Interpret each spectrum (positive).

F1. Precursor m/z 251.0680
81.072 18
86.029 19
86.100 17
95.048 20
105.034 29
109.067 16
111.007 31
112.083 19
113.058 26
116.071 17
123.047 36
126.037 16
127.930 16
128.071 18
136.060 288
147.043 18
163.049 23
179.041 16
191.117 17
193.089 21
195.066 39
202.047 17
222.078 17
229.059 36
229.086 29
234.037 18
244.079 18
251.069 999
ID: By mass alone: 128.071 C6H10NO2+, 111.007 C5H3O3+. No formula scored well. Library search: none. It comes off at 59 s.

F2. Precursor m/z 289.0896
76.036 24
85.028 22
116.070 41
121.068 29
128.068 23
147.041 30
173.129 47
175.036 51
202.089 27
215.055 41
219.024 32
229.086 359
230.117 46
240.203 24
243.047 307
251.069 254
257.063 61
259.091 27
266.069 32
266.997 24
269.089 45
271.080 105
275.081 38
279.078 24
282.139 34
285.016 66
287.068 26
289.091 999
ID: Neutral losses: CH4O to 257.063, C2H6O to 243.047. By mass alone: 116.070 C5H10NO2+, 85.028 C4H5O2+. No formula scored well. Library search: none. It comes off at 59 s.

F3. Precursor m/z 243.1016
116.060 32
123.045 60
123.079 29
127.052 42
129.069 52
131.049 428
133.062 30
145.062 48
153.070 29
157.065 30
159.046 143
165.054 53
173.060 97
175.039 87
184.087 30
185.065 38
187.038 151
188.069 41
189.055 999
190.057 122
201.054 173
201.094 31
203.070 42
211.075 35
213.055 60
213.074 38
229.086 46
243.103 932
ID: Neutral losses: C3H6 to 201.054, C4H8 to 187.038. By mass alone: 129.069 C10H9+. No formula scored well. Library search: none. It comes off at 60 s.

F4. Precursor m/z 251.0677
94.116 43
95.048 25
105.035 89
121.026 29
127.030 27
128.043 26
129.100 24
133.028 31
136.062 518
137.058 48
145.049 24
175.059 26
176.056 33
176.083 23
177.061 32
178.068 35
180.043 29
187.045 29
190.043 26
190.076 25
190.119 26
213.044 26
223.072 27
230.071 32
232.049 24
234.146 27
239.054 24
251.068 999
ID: Ion formula probably C14H12NaO3+. This ion alone may not settle the call. It comes off at 60 s.

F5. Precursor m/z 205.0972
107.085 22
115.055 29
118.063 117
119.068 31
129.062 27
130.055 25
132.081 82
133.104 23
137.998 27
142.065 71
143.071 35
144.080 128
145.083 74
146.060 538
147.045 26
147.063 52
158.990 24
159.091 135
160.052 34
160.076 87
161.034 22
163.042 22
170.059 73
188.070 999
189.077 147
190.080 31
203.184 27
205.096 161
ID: [M+H]+ of C11H12N2O2, probably Tryptophan, NC(Cc1c[nH]c2ccccc12)C(=O)O. Class: Indoles and derivatives. A better scan would help confirm this. It comes off at 61 s.
Possible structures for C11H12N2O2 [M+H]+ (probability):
87% Tryptophan, NC(Cc1c[nH]c2ccccc12)C(=O)O
13% other
Peak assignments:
m/z 205.096 C11H13N2O2+ precursor
m/z 188.070 C11H10NO2+ (NH3 lost)
m/z 170.059 C11H8NO+ (H2O + NH3 lost)
m/z 160.076 C10H10NO+ (CH3NO lost)
m/z 159.091 C10H11N2+ tryptophan immonium
m/z 146.060 C9H8NO+ (C2H5NO lost)
m/z 144.080 C10H10N+ (CH3NO2 lost)
m/z 142.065 C10H8N+ (CH5NO2 lost)
m/z 132.081 C9H10N+ (piece *Cc1c[nH]c2ccccc12)

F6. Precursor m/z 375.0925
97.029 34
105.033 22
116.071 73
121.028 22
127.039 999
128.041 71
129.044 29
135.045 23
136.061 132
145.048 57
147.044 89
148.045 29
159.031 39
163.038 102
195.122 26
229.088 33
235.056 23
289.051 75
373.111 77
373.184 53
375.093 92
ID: By mass alone: 136.061 C5H6N5+, 127.039 C6H7O3+, 116.071 C5H10NO2+. No formula scored well. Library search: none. It comes off at 61 s.

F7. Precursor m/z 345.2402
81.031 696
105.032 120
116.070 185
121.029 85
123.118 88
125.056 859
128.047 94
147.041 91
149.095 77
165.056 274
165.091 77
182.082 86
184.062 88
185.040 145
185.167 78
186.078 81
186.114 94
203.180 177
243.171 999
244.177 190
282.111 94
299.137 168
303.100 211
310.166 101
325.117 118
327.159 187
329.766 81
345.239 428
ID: Ion formula probably C20H34NaO3+. It comes off at 62 s.
Peak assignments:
m/z 345.239 C20H34NaO3+ precursor
m/z 243.171 C15H24NaO+
m/z 165.091 C10H13O2+
m/z 149.095 C10H13O+
m/z 147.041 C7H8NaO2+
m/z 125.056 C5H10NaO2+
m/z 121.029 C7H5O2+
m/z 81.031 C3H6NaO+

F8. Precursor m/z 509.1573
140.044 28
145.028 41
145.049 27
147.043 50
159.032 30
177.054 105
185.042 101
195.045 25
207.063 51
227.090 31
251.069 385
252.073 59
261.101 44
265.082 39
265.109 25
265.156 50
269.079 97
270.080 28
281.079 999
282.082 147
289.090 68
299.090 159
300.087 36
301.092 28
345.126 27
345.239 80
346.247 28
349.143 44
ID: No formula scored well. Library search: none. It comes off at 64 s.

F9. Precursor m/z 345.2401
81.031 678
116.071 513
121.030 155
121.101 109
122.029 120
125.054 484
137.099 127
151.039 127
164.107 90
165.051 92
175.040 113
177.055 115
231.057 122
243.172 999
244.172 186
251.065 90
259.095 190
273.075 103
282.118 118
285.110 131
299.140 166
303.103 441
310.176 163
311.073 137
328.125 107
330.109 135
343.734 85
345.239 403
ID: Ion formula probably C20H34NaO3+. Some main peaks are unassigned, so the spectrum may be mixed. It comes off at 64 s.

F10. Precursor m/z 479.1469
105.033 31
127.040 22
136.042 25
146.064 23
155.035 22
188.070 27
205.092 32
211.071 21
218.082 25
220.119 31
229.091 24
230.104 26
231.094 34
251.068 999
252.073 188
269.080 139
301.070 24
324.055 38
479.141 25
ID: Ion formula probably C28H24NaO6+. A better scan would help confirm this. It comes off at 64 s.
Peak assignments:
m/z 479.141 C28H24NaO6+ precursor
m/z 269.080 C16H13O4+
m/z 251.068 C14H12NaO3+

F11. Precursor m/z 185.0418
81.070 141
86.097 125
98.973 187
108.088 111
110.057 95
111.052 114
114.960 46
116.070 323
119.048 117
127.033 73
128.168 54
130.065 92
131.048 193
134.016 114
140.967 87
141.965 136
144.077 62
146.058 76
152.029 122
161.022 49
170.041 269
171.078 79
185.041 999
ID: No formula scored well. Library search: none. It comes off at 64 s.

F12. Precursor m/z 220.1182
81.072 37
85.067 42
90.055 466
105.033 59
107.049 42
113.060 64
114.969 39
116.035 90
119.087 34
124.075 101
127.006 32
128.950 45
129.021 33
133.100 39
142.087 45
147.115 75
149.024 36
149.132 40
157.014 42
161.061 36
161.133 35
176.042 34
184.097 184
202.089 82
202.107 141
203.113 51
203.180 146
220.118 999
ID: [M+H]+ of C9H17NO5; best candidate, uncertain: pantothenic acid, CC(C)(CO)C(O)C(=O)NCCC(=O)O. It comes off at 66 s.
Possible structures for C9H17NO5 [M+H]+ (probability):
58% pantothenic acid, CC(C)(CO)C(O)C(=O)NCCC(=O)O
42% other
Peak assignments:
m/z 220.118 C9H18NO5+ precursor
m/z 202.107 C9H16NO4+ (H2O lost)
m/z 184.097 C9H14NO3+ (2 H2O lost)
m/z 124.075 C7H10NO+ (C2H8O4 lost)
m/z 113.060 C6H9O2+
m/z 107.049 C7H7O+
m/z 105.033 C7H5O+
m/z 90.055 C3H8NO2+

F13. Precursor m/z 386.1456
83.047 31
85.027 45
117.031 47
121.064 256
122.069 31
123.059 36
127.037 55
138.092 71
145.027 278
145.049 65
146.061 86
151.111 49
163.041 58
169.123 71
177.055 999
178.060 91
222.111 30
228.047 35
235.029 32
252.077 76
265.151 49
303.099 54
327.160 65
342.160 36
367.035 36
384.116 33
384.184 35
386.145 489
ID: The ion is C17H24NO9+. A better scan would help confirm this. It comes off at 66 s.
Possible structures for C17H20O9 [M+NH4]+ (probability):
9% 3-O-Feruloylquinic acid, COc1cc(C=CC(=O)OC2CC(O)(C(=O)O)CC(O)C2O)ccc1O
3% COc1cc(C=CC(=O)OC2CCC(O)(O)C(O)(C(=O)O)C2)ccc1O
3% COc1cc(C=CC(=O)OC2CC(O)(OC=O)CC(O)C2O)ccc1O
85% other
Peak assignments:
m/z 386.145 C17H24NO9+ precursor
m/z 177.055 C10H9O3+
m/z 151.111 C10H15O+
m/z 145.049 C6H9O4+
m/z 121.064 C8H9O+
m/z 85.027 C4H5O2+

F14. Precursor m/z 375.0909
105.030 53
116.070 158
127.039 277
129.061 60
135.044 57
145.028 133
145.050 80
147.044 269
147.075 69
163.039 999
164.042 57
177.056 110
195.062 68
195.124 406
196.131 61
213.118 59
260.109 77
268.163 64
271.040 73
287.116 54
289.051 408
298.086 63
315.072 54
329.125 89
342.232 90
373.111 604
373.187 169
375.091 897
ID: By mass alone: 127.039 C6H7O3+, 116.070 C5H10NO2+. No formula scored well. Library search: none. It comes off at 70 s.

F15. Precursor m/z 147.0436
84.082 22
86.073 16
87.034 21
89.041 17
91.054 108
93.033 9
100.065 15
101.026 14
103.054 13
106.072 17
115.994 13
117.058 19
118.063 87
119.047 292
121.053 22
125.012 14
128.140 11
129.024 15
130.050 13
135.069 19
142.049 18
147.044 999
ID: The ion is C9H7O2+. A better scan would help confirm this. It comes off at 71 s.

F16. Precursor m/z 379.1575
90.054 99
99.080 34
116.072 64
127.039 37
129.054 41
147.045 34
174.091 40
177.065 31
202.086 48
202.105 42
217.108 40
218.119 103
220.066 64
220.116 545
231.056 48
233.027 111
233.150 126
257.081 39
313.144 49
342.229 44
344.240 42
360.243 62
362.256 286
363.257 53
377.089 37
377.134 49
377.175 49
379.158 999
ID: By mass alone: 127.039 C6H7O3+, 90.054 C3H8NO2+. No formula scored well. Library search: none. It comes off at 72 s.

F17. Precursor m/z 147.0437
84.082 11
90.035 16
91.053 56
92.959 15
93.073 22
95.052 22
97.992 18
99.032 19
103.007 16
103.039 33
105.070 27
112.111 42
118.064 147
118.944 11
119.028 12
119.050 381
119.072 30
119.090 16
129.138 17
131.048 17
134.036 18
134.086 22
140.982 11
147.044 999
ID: The ion is C9H7O2+. A better scan would help confirm this. It comes off at 72 s.

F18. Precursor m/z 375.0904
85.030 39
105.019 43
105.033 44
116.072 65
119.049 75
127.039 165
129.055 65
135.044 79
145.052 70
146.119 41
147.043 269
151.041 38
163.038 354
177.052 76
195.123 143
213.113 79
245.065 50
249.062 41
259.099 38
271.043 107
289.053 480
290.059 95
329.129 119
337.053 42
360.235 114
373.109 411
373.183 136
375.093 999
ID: By mass alone: 129.055 C6H9O3+, 127.039 C6H7O3+. No formula scored well. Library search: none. It comes off at 72 s.

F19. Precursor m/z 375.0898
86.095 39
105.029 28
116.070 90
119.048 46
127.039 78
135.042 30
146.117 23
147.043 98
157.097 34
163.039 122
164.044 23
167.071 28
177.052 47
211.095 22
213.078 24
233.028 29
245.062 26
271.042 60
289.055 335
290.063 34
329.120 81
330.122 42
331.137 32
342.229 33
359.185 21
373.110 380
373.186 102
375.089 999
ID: By mass alone: 157.097 C7H13N2O2+, 146.117 C7H16NO2+, 127.039 C6H7O3+, 116.070 C5H10NO2+. No formula scored well. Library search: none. It comes off at 73 s.

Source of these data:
Organism or sample type: Citrus sinensis
Instrument: maXis 4G
Preparation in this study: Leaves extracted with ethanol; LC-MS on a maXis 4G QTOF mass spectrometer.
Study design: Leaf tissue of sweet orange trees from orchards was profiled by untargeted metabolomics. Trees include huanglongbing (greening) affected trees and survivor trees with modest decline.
Material: leaf
Extract: ethanol
Method: maXis 4G LC-MS
Project: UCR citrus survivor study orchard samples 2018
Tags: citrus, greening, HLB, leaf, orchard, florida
